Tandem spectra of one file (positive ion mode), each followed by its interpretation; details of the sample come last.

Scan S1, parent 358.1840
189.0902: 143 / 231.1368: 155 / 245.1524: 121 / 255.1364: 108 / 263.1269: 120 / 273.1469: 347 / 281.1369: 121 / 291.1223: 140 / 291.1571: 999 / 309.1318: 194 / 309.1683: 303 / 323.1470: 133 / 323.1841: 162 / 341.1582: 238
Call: Best ion formula, uncertain: C17H28NO7+. RT 425 s.

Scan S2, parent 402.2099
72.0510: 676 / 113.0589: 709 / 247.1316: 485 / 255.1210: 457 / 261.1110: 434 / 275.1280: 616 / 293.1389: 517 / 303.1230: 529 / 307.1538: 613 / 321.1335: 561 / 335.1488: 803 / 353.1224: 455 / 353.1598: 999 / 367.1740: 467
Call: Best ion formula, uncertain: C19H32NO8+. This ion alone may not settle the call. RT 438 s.

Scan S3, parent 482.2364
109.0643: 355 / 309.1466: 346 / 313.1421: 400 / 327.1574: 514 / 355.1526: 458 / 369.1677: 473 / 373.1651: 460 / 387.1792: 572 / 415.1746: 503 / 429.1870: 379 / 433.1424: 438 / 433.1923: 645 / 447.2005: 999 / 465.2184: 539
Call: Ion C24H36NO9+, likely [M+NH4]+ of C24H32O9; structure open. RT 444 s.

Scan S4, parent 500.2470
57.0335: 68 <C3H5O+> / 59.0491: 999 <C3H7O+> / 115.0747: 41 <C6H11O2+> / 117.0903: 502 <C6H13O2+> / 175.1320: 205 <C9H19O3+> / 233.1732: 54 <C12H25O4+>
Call: Best ion formula, uncertain: C24H38NO10+. This ion alone may not settle the call. Confidence 0.82. RT 445 s.

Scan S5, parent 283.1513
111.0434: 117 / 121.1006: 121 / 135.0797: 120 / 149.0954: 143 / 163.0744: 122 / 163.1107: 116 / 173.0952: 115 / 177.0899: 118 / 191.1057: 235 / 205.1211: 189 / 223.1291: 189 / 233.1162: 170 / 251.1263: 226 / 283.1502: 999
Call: Neutral losses: CH4O to 251.1263. Low-mass fragments fit 163.1107 C11H15O+, 149.0954 C10H13O+, 135.0797 C9H11O+, 121.1006 C9H13+, 111.0434 C6H7O2+. RT 445 s.

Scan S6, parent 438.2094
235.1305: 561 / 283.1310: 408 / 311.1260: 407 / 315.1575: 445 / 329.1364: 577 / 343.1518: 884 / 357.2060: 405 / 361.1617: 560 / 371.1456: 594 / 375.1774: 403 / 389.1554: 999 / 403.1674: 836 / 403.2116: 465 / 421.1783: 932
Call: Neutral losses: C8H13NO5 to 235.1305. RT 459 s.

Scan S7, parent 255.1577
73.0644: 201 <C4H9O+> / 81.0695: 269 <C6H9+> / 83.0486: 206 <C5H7O+> / 95.0850: 278 <C7H11+> / 107.0849: 267 <C8H11+> / 111.0434: 725 <C6H7O2+> / 149.1317: 261 <C11H17+> / 159.1159: 241 <C12H15+ (loss of C2H8O4)> / 167.1421: 999 <C11H19O+ (loss of C3H4O3)> / 177.1265: 336 <C12H17O+ (loss of C2H6O3)> / 195.1369: 539 <C12H19O2+ (loss of C2H4O2)> / 205.1213: 335 <C13H17O2+ (loss of CH6O2)> / 223.1316: 540 <C13H19O3+ (loss of CH4O)> / 241.1420: 829 <C13H21O4+ (loss of CH2)>
Call: Ion C14H23O4+, likely [M+H]+ of C14H22O4; structure open. Confidence 0.81. RT 461 s.

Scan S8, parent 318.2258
72.0804: 999 <C4H10N+> / 91.0536: 734 <C7H7+> / 95.0849: 431 <C7H11+> / 109.1004: 426 <C8H13+> / 133.1004: 605 <C10H13+> / 151.1109: 603 <C10H15O+> / 167.0698: 539 <C9H11O3+> / 186.1482: 603 <C10H20NO2+> / 191.1055: 511 / 209.1157: 576 / 226.2149: 499 <C14H28NO+ (loss of C2H4O4)> / 251.1264: 544 / 258.1280: 404 / 269.1369: 610
Call: Best ion formula, uncertain: C16H32NO5+. Confidence 0.56. RT 466 s.

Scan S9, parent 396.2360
259.1316: 294 / 277.1417: 508 <C16H21O4+> / 301.1419: 287 <C18H21O4+ (loss of C3H13NO2)> / 319.1527: 305 <C18H23O5+ (loss of C3H11NO)> / 329.1360: 278 / 329.1732: 381 <C20H25O4+ (loss of CH9NO2)> / 333.1681: 285 <C19H25O5+ (loss of C2H9NO)> / 347.1463: 403 / 347.1841: 999 <C20H27O5+ (loss of CH7NO)> / 361.1617: 285 / 361.1994: 669 <C21H29O5+ (loss of H2O + NH3)> / 378.2769: 544 / 379.1668: 395 / 379.2156: 449
Call: Best ion formula, uncertain: C21H34NO6+. Confidence 0.84. RT 475 s.

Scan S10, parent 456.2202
157.1213: 683 <C9H17O2+> / 269.1157: 447 / 301.1416: 470 / 329.1362: 600 <C19H21O5+> / 347.1475: 541 <C19H23O6+> / 357.1302: 462 / 361.1620: 701 <C20H25O6+ (loss of C2H9NO3)> / 375.1414: 454 <C20H23O7+ (loss of C2H11NO2)> / 379.1721: 497 <C20H27O7+ (loss of C2H7NO2)> / 389.1526: 590 / 389.2007: 456 / 407.1649: 999 / 421.1735: 459 / 439.1921: 472
Call: Ion C22H34NO9+, likely [M+NH4]+ of C22H30O9; structure open. Confidence 0.94. RT 479 s.

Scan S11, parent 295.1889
123.0797: 488 <C8H11O+> / 151.0745: 426 <C9H11O2+> / 171.1369: 511 <C10H19O2+> / 172.1403: 999 / 175.1108: 229 <C12H15O+> / 177.0901: 200 <C11H13O2+> / 199.1469: 191 <C15H19+ (loss of C2H8O4)> / 203.1055: 222 / 217.1573: 359 <C15H21O+ (loss of C2H6O3)> / 235.1301: 222 / 245.1523: 573 <C16H21O2+ (loss of CH6O2)> / 263.1269: 209 / 263.1629: 568 <C16H23O3+ (loss of CH4O)> / 277.1785: 243 <C17H25O3+ (loss of H2O)>
Call: Ion C17H27O4+, likely [M+H]+ of C17H26O4; structure open. Confidence 0.91. RT 488 s.

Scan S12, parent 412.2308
59.0491: 538 <C3H7O+> / 87.0799: 439 <C5H11O+> / 149.0588: 450 <C9H9O2+> / 285.1469: 496 <C18H21O3+> / 303.1210: 453 / 306.1733: 586 / 317.1734: 443 <C19H25O4+ (loss of C2H9NO3)> / 324.1833: 999 / 335.1836: 442 <C19H27O5+ (loss of C2H7NO2)> / 345.1674: 677 <C20H25O5+ (loss of CH9NO2)> / 363.1402: 565 / 363.1787: 693 <C20H27O6+ (loss of CH7NO)> / 377.1938: 607 <C21H29O6+ (loss of H2O + NH3)> / 395.2099: 534
Call: Ion C21H34NO7+, likely [M+NH4]+ of C21H30O7; structure open. Confidence 0.94. RT 491 s.

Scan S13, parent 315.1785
81.0695: 444 <C6H9+> / 145.1003: 483 <C11H13+> / 159.1160: 602 <C12H15+> / 163.1107: 527 <C11H15O+> / 187.1106: 591 <C13H15O+> / 205.1212: 943 <C13H17O2+> / 215.1056: 524 <C14H15O2+> / 219.1369: 485 <C14H19O2+ (loss of C2H8O4)> / 223.1315: 450 <C13H19O3+ (loss of C3H8O3)> / 233.1157: 819 <C14H17O3+ (loss of C2H10O3)> / 247.1315: 438 <C15H19O3+ (loss of CH8O3)> / 255.1365: 537 / 265.1421: 999 <C15H21O4+ (loss of CH6O2)> / 297.1848: 577
Call: Ion C16H27O6+, likely [M+H]+ of C16H26O6; structure open. Confidence 0.85. RT 500 s.

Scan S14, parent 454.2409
107.0484: 385 <C7H7O+> / 299.1623: 433 / 313.1415: 439 / 327.1564: 567 <C20H23O4+> / 331.1519: 394 / 345.1674: 497 <C20H25O5+> / 359.1834: 660 <C21H27O5+ (loss of C2H9NO3)> / 373.1630: 449 <C21H25O6+ (loss of C2H11NO2)> / 377.1966: 381 / 387.1774: 827 <C22H27O6+ (loss of CH9NO2)> / 405.1486: 377 / 405.1921: 999 / 419.2065: 761 / 437.2206: 501
Call: Ion C23H36NO8+, likely [M+NH4]+ of C23H32O8; structure open. Confidence 0.93. RT 501 s.

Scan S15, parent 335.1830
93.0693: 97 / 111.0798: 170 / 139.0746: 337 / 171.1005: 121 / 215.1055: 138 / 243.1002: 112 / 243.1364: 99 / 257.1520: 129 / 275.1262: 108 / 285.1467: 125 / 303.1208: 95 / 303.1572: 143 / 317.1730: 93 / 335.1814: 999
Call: Ranked ion formulas (unconfirmed): C19H27O5+ (90% of fragment height). If C19H27O5+: assigned ions: 317.1730 C19H25O4+, 303.1572 C18H23O4+, 285.1467 C18H21O3+, 275.1262 C16H19O4+, 257.1520 C17H21O2+, 243.1364 C16H19O2+, 215.1055 C14H15O2+, 171.1005 C9H15O3+, 139.0746 C8H11O2+, 111.0798 C7H11O+, 93.0693 C7H9+. Neutral losses: H2O to 317.1730, CH4O to 303.1572. RT 501 s.

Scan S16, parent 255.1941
81.0695: 693 <C6H9+> / 95.0850: 911 <C7H11+> / 107.0849: 748 <C8H11+> / 109.1006: 679 <C8H13+> / 121.1005: 705 <C9H13+> / 135.1161: 596 <C10H15+> / 149.1318: 531 <C11H17+> / 177.1265: 999 <C12H17O+ (loss of C3H10O2)> / 187.1471: 527 <C14H19+ (loss of CH8O3)> / 195.1369: 950 <C12H19O2+ (loss of C3H8O)> / 205.1213: 846 / 223.1319: 935 / 223.1673: 631 <C14H23O2+ (loss of CH4O)> / 237.1837: 564 <C15H25O2+ (loss of H2O)>
Call: Ion C15H27O3+, likely [M+H]+ of C15H26O3; structure open. Confidence 0.76. RT 503 s.

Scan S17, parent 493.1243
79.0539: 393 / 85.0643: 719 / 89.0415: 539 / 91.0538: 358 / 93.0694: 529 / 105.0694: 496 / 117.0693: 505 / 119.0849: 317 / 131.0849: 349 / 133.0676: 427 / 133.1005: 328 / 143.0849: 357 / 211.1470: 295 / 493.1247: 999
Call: Ranked ion formulas (unconfirmed): C22H25N2O9S+ (100% of fragment height). Low-mass fragments fit 143.0849 C11H11+, 133.1005 C10H13+, 131.0849 C10H11+, 119.0849 C9H11+, 117.0693 C9H9+, 105.0694 C8H9+, 93.0694 C7H9+, 91.0538 C7H7+, 85.0643 C5H9O+, 79.0539 C6H7+. Commonly read as 91.0538 (benzyl or tropylium), though other structures fit. RT 506 s.

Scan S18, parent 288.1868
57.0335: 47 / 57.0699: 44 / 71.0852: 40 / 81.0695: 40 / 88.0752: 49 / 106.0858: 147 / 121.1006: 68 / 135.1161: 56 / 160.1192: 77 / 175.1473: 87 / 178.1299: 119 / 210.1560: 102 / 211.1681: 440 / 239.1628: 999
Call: Ion C15H27O5+, likely [M+H]+ of C15H26O5; structure open. The selected precursor is its M+1 isotope peak. Confidence 0.81. RT 511 s.

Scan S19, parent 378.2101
71.0488: 141 <C4H7O+> / 101.0592: 131 <C5H9O2+> / 113.0591: 424 <C6H9O2+> / 129.0540: 119 <C6H9O3+> / 141.0539: 340 <C7H9O3+> / 159.0642: 155 <C7H11O4+> / 173.0800: 999 <C8H13O4+> / 283.1649: 90 / 301.1419: 96 / 315.1566: 92 / 315.1943: 94 / 343.1890: 138 / 361.1614: 157 / 361.1995: 119
Call: Ion C17H32NO8+, likely [M+NH4]+ of C17H28O8; structure open. Confidence 0.83. RT 512 s.

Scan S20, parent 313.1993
81.0695: 180 <C6H9+> / 95.0850: 199 <C7H11+> / 107.0850: 217 <C8H11+> / 109.1007: 185 <C8H13+> / 111.0799: 282 <C7H11O+> / 119.0849: 165 <C9H11+> / 125.0955: 241 <C8H13O+> / 133.1004: 187 <C10H13+> / 185.1315: 164 <C14H17+> / 199.1470: 192 <C15H19+> / 235.1681: 466 <C15H23O2+ (loss of C2H6O3)> / 245.1524: 297 <C16H21O2+ (loss of CH8O3)> / 263.1630: 999 <C16H23O3+ (loss of CH6O2)> / 281.1743: 357
Call: Ion C17H29O5+, likely [M+H]+ of C17H28O5; structure open. Confidence 0.86. RT 523 s.

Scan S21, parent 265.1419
95.0486: 310 <C6H7O+> / 95.0850: 182 <C7H11+> / 121.0641: 155 <C8H9O+> / 135.0797: 186 <C9H11O+> / 149.0590: 531 <C9H9O2+> / 173.1316: 186 <C13H17+ (loss of C2H4O4)> / 187.1471: 149 <C14H19+ (loss of CH2O4)> / 191.1057: 249 <C12H15O2+ (loss of C3H6O2)> / 191.1421: 144 <C13H19O+ (loss of C2H2O3)> / 205.1213: 778 <C13H17O2+ (loss of C2H4O2)> / 205.1575: 279 / 215.1419: 200 / 233.1160: 796 <C14H17O3+ (loss of CH4O)> / 233.1525: 999
Call: Ion C15H21O4+, likely [M+H]+ of C15H20O4; structure open. Confidence 0.96. RT 535 s.

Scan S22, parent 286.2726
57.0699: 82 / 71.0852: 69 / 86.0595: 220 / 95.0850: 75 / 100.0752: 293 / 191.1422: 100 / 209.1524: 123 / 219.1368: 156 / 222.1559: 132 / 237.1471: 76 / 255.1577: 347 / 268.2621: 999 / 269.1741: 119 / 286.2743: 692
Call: Neutral losses: H2O to 268.2621. Low-mass fragments fit 100.0752 C5H10NO+, 86.0595 C4H8NO+, 71.0852 C5H11+, 57.0699 C4H9+. RT 535 s.

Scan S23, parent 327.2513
81.0695: 361 <C6H9+> / 85.1007: 421 <C6H13+> / 93.0694: 271 <C7H9+> / 95.0850: 424 <C7H11+> / 107.0849: 270 <C8H11+> / 111.0434: 270 <C6H7O2+> / 113.0954: 614 <C7H13O+> / 121.1005: 602 <C9H13+> / 139.1110: 505 <C9H15O+> / 249.1836: 645 <C16H25O2+ (loss of C3H10O2)> / 277.1784: 999 / 277.2145: 620 <C18H29O2+ (loss of CH6O2)> / 295.2253: 372 <C18H31O3+ (loss of CH4O)> / 309.2405: 303 <C19H33O3+ (loss of H2O)>
Call: Ion C19H35O4+, likely [M+H]+ of C19H34O4; structure open. Confidence 0.92. RT 536 s.

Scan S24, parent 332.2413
69.0696: 73 <C5H9+> / 109.1006: 106 <C8H13+> / 111.1162: 106 <C8H15+> / 151.1475: 116 <C11H19+> / 165.0538: 999 <C9H9O3+> / 171.1010: 106 <C9H15O3+> / 191.1784: 126 <C14H23+> / 209.1889: 240 <C14H25O+> / 219.1732: 146 <C15H23O+> / 237.1835: 219 <C15H25O2+ (loss of C2H9NO3)> / 247.1683: 112 <C16H23O2+ (loss of CH11NO3)> / 265.1787: 115 <C16H25O3+ (loss of CH9NO2)> / 283.1886: 174 <C16H27O4+ (loss of CH7NO)> / 301.1987: 140 <C16H29O5+ (loss of CH5N)>
Call: Best ion formula, uncertain: C17H34NO5+. Confidence 0.84. RT 542 s.

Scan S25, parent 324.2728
57.0699: 227 <C4H9+> / 71.0852: 402 <C5H11+> / 89.0592: 999 <C4H9O2+> / 107.0696: 62 <C4H11O3+> / 109.1007: 68 <C8H13+> / 133.0853: 374 <C6H13O3+> / 155.1056: 66 <C9H15O2+> / 157.1578: 47 <C10H21O+> / 172.1323: 168 <C9H18NO2+> / 173.1165: 68 <C9H17O3+> / 177.1113: 93 <C8H17O4+> / 195.1218: 296 <C8H19O5+> / 201.1837: 64 / 307.2462: 477 <C16H35O5+ (loss of NH3)>
Call: [M+NH4]+ of C16H34O5; best candidate, uncertain: CCCCCCCCOCCOCCOCCOCCO. Class: Organooxygen compounds. Confidence 0.63. RT 545 s.
Ranked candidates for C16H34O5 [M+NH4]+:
  CCCCCCCCOCCOCCOCCOCCO: 0.63
  other: 0.37

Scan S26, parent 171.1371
55.0543: 255 <C4H7+> / 69.0696: 999 <C5H9+> / 81.0695: 422 <C6H9+ (loss of C4H10O2)> / 83.0487: 147 <C5H7O+ (loss of C5H12O)> / 88.9521: 220 / 89.0704: 142 / 93.0694: 333 <C7H9+ (loss of C3H10O2)> / 95.0850: 264 <C7H11+ (loss of C3H8O2)> / 97.0643: 328 <C6H9O+ (loss of C4H10O)> / 97.1007: 574 <C7H13+ (loss of C3H6O2)> / 111.1162: 302 <C8H15+ (loss of C2H4O2)> / 121.1005: 539 <C9H13+ (loss of CH6O2)> / 139.1110: 908 <C9H15O+ (loss of CH4O)> / 143.0849: 135
Call: A weak lead: FA 9:1 methyl ester, C10H18O2, [M+H]+. Confidence 0.52. RT 549 s.

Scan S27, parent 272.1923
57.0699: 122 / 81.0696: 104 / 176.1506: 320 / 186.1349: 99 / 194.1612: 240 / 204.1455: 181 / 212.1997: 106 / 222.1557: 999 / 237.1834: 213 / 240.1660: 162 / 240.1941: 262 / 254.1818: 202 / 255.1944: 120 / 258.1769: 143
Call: Composition C15H27O4+; not identified further. The selected precursor is its M+1 isotope peak. RT 551 s.

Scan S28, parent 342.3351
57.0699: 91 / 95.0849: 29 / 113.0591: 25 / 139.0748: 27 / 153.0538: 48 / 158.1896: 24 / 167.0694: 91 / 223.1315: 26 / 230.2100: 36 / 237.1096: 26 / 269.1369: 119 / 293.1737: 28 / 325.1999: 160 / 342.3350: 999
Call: Low-mass fragments fit 158.1896 C10H24N+, 139.0748 C8H11O2+, 113.0591 C6H9O2+, 95.0849 C7H11+, 57.0699 C4H9+. RT 554 s.

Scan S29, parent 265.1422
57.0335: 62 <C3H5O+> / 81.0695: 96 <C6H9+> / 95.0850: 120 <C7H11+> / 107.0849: 67 <C8H11+> / 109.1007: 85 <C8H13+> / 121.1005: 67 <C9H13+> / 135.0798: 66 <C9H11O+> / 187.1472: 64 <C14H19+ (loss of CH2O4)> / 191.1057: 999 <C12H15O2+ (loss of C3H6O2)> / 191.1416: 100 <C13H19O+ (loss of C2H2O3)> / 205.1214: 96 <C13H17O2+ (loss of C2H4O2)> / 205.1576: 80 / 233.1159: 116 <C14H17O3+ (loss of CH4O)> / 233.1525: 135
Call: Ion C15H21O4+, likely [M+H]+ of C15H20O4; structure open. Confidence 0.86. RT 557 s.

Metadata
Listed for the study as a whole: environmental samples, Synechococcus
Acquired on: Q Exactive Plus
Preparation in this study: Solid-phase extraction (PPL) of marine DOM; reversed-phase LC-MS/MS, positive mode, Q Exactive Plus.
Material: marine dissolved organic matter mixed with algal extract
Method: positive mode MS2, Q Exactive Plus
Study: DOM Inter-Laboratory-LCMS-2021-Lab030
Tags: DOM, Interlab study
